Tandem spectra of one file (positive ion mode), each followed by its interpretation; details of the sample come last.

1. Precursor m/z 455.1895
95.0861 / 2% "C7H11+", 98.0969 / 1%, 207.1361 / 4% "C11H20NaO2+", 245.0639 / 5% "C8H14NaO7+", 289.0546 / 5% "C9H14NaO9+", 354.2339 / 1%, 369.1894 / 12% "C17H30NaO7+ loss of C3H2O3", 370.1929 / 3%, 393.2791 / 2%, 394.2916 / 1%, 411.2004 / 28% "C19H32NaO8+ loss of CO2", 411.2558 / 1%, 412.2040 / 7%, 455.1897 / 100% "C20H32NaO10+ (precursor)"
Which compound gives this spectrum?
C20H32NaO10+; most likely C20H32O10 as [M+Na]+. No structure assigned. It comes off at 813 s.

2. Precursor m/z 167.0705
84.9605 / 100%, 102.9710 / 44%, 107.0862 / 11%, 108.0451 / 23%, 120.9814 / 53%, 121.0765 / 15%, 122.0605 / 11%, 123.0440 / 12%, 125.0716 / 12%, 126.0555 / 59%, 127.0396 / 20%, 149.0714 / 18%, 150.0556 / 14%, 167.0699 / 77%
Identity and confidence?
Best ion formula, uncertain: C9H11O3+. Some main peaks are unassigned, so the spectrum may be mixed. It comes off at 808 s.

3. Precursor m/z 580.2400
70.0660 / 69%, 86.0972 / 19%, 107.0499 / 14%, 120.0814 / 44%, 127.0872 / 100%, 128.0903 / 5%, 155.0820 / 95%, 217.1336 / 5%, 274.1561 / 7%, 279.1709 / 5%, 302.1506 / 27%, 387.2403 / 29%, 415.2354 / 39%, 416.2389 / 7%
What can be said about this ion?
Small ions: 155.0820 C7H11N2O2+, 127.0872 C6H11N2O+, 120.0814 C8H10N+, 107.0499 C7H7O+, 86.0972 C5H12N+. Commonly read as 120.0814 (phenylalanine immonium), 86.0972 (leucine or isoleucine immonium), though other structures fit. No confident formula. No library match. It comes off at 809 s.

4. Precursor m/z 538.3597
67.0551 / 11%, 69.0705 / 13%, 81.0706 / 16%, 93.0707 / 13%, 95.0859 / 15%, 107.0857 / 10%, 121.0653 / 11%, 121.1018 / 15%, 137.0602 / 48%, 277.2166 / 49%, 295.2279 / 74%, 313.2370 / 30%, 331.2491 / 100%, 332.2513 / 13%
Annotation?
Small ions: 121.1018 C9H13+, 121.0653 C8H9O+, 107.0857 C8H11+, 95.0859 C7H11+, 93.0707 C7H9+, 81.0706 C6H9+, 69.0705 C5H9+. No confident formula. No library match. It comes off at 812 s.

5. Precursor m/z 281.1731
67.0550 / 6% "C5H7+", 69.0705 / 6% "C5H9+", 81.0343 / 6% "C5H5O+", 81.0706 / 13% "C6H9+", 93.0704 / 4% "C7H9+", 95.0861 / 17% "C7H11+", 107.0863 / 5% "C8H11+", 109.1015 / 5% "C8H13+", 111.0808 / 5% "C7H11O+", 121.0647 / 5% "C8H9O+", 131.0858 / 4% "C10H11+", 236.1287 / 6%, 263.1645 / 18%, 281.1737 / 100% "C14H26NaO4+ (precursor)"
What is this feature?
Best ion formula, uncertain: C14H26NaO4+. This spectrum alone may not be enough to confirm it. It comes off at 811 s.

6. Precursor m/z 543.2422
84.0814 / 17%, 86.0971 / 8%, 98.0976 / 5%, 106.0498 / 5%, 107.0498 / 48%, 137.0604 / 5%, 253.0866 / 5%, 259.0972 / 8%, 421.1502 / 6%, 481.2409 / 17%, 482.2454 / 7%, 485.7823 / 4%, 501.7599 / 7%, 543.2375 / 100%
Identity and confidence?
Small ions: 137.0604 C8H9O2+, 107.0498 C7H7O+, 86.0971 C5H12N+, 84.0814 C5H10N+. Commonly read as 86.0971 (leucine or isoleucine immonium), 84.0814 (lysine or pipecolate immonium), though other structures fit. No confident formula. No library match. It comes off at 809 s.

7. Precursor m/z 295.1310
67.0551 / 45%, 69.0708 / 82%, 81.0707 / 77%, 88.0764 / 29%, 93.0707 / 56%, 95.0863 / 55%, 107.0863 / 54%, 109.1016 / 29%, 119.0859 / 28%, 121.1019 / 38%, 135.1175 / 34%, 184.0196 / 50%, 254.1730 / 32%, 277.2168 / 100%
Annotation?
Small ions: 135.1175 C10H15+, 121.1019 C9H13+, 119.0859 C9H11+, 109.1016 C8H13+, 107.0863 C8H11+, 95.0863 C7H11+, 93.0707 C7H9+, 88.0764 C4H10NO+, 81.0707 C6H9+. No confident formula. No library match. It comes off at 814 s.

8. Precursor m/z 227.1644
69.0706 / 14% "C5H9+", 71.0499 / 25% "C4H7O+", 79.0550 / 10% "C6H7+", 81.0706 / 21% "C6H9+", 83.0864 / 12% "C6H11+", 95.0862 / 20% "C7H11+", 96.0450 / 10%, 96.0813 / 12%, 97.0654 / 22% "C6H9O+", 100.1128 / 100%, 107.0861 / 10% "C8H11+", 121.1019 / 12% "C9H13+", 209.1530 / 15%, 209.1666 / 15%
What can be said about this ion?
C13H23O3+; most likely C13H22O3 as [M+H]+. No structure assigned. It comes off at 808 s.

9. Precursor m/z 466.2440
60.0452 / 35%, 70.0659 / 15%, 81.0707 / 31% "C6H9+", 83.0863 / 19% "C6H11+", 85.0292 / 38% "C4H5O2+", 95.0864 / 22% "C7H11+", 107.0495 / 100% "C7H7O+", 109.1015 / 21% "C8H13+", 137.0598 / 30% "C8H9O2+", 167.0699 / 25%, 268.2627 / 27%, 301.1092 / 28%, 304.2843 / 27%, 367.2080 / 79%
Best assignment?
Best ion formula, uncertain: C24H36NO8+. A better scan would help confirm this. It comes off at 809 s.

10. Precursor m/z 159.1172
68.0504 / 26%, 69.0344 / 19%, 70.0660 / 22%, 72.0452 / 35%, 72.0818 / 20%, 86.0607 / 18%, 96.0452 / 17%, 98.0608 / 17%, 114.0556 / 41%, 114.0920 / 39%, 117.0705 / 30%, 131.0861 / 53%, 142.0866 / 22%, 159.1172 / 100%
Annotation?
Precursor loses C2H4 to 131.0861, C3H6 to 117.0705. Small ions: 131.0861 C10H11+, 117.0705 C9H9+. No confident formula. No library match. It comes off at 811 s.

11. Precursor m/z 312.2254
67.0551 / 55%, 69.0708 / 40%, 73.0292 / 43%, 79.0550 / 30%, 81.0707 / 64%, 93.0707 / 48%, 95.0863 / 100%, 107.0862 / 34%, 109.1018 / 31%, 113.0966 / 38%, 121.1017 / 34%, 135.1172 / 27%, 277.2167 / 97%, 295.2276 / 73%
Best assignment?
Small ions: 113.0966 C7H13O+, 109.1018 C8H13+, 107.0862 C8H11+, 95.0863 C7H11+, 93.0707 C7H9+, 81.0707 C6H9+, 79.0550 C6H7+, 73.0292 C3H5O2+. No confident formula. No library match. It comes off at 809 s.

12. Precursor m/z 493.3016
67.0550 / 34% "C5H7+", 69.0707 / 53% "C5H9+", 81.0706 / 68% "C6H9+", 93.0707 / 57% "C7H9+", 95.0863 / 95% "C7H11+", 99.0811 / 32% "C6H11O+", 107.0499 / 55% "C7H7O+", 107.0860 / 42% "C8H11+", 109.1017 / 35% "C8H13+", 121.1018 / 40% "C9H13+", 277.2171 / 100%, 295.2270 / 96%, 313.2375 / 37%, 331.2498 / 42% "C18H35O5+"
Annotation?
C24H45O10+; most likely C24H44O10 as [M+H]+. No structure assigned. It comes off at 809 s.

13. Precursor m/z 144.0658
62.9300 / 9%, 70.0660 / 10% "C4H8N+ loss of C2H2O3", 81.0342 / 6% "C5H5O+ loss of CH5NO2", 81.0706 / 8%, 84.0452 / 14% "C4H6NO+ loss of C2H4O2", 85.0292 / 12% "C4H5O2+ loss of C2H5NO", 86.0245 / 6% "C3H4NO2+ loss of C3H6O", 96.0451 / 11% "C5H6NO+ loss of CH4O2", 98.0608 / 39% "C5H8NO+ loss of CH2O2", 98.0972 / 20%, 99.0447 / 7% "C5H7O2+ loss of CH3NO", 121.9668 / 39%, 126.0555 / 23% "C6H8NO2+ loss of H2O", 144.0660 / 100% "C6H10NO3+ (precursor)"
Identity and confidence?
The ion is C6H10NO3+. It comes off at 810 s.

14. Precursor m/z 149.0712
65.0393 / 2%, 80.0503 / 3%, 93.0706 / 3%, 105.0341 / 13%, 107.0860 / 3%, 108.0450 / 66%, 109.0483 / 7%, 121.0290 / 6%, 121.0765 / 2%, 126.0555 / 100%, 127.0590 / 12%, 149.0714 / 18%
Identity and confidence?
Best ion formula, uncertain: C8H9N2O+. It comes off at 810 s.

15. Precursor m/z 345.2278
60.0453 / 36%, 67.0550 / 14% "C5H7+", 81.0706 / 20% "C6H9+", 90.0555 / 14%, 93.0706 / 13% "C7H9+", 95.0862 / 16% "C7H11+", 106.0504 / 48%, 107.0498 / 100% "C7H7O+", 107.0860 / 13% "C8H11+", 123.0810 / 21% "C8H11O+", 291.1966 / 59% "C18H27O3+ loss of 3 H2O", 292.1991 / 14%, 309.2048 / 18%, 328.2127 / 25%
Identity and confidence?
C18H33O6+; most likely C18H32O6 as [M+H]+. No structure assigned. It comes off at 813 s.

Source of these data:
Organism: Cyrtopodium glutiniferum
Mass spectrometer: Q Exactive Plus
Preparation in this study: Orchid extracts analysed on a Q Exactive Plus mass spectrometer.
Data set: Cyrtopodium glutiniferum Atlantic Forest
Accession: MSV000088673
